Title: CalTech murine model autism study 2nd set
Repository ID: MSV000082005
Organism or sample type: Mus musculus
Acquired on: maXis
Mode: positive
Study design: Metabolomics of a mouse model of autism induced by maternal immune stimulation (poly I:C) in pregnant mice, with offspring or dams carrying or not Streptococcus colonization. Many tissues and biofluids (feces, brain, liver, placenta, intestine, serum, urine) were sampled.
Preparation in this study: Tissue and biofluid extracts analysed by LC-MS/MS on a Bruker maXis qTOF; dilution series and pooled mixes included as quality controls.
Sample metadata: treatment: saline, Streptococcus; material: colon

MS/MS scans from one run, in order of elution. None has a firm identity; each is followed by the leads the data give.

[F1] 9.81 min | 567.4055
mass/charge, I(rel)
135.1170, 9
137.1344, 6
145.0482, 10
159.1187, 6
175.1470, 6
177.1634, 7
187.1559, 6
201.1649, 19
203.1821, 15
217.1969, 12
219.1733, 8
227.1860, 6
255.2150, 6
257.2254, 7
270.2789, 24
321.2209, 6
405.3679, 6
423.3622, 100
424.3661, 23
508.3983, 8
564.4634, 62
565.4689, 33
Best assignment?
Composition C36H55O5+; not identified further.

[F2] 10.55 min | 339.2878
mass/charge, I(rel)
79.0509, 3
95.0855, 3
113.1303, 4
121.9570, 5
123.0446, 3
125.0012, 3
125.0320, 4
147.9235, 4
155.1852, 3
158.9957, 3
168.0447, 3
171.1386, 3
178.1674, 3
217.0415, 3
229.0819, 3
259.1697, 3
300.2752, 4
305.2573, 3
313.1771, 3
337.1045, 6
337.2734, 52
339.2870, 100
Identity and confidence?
Candidate ion formulas, none certain: C21H39O3+ 0.08.

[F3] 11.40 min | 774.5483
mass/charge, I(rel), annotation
125.0009, 5, C2H6O4P+
146.9832, 7, 
184.0332, 2, 
184.0743, 100, C5H15NO4P+
185.0783, 9, 
385.2745, 16, 
386.2700, 3, 
390.2777, 5, C20H41NO4P+
595.4665, 4, 
633.5255, 4, 
637.5552, 4, 
719.4642, 4, 
756.5532, 4, 
770.6074, 7, 
771.5134, 2, 
771.6074, 9, 
772.5316, 3, 
772.6065, 7, 
774.5467, 19, C45H77NO7P+ precursor
Best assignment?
Ion formula probably C45H77NO7P+. This scan alone may not settle the call. Estimated probability 0.71.

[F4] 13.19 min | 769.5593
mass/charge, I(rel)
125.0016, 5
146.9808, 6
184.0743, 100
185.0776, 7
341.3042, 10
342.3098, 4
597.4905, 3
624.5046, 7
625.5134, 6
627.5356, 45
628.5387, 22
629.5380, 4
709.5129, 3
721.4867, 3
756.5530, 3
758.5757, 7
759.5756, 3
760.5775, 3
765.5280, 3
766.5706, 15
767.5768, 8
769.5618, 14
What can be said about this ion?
Ion formula probably C43H79NO8P+. The selected precursor is its M+1 isotope peak. Estimated probability 0.84.

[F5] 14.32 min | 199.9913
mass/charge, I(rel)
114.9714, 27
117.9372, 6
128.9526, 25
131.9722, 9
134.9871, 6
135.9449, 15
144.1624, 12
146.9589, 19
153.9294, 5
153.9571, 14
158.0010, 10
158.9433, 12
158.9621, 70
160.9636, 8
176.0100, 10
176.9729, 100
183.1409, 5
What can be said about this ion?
Reads as inorganic or metal-containing ion. Estimated probability 0.80.
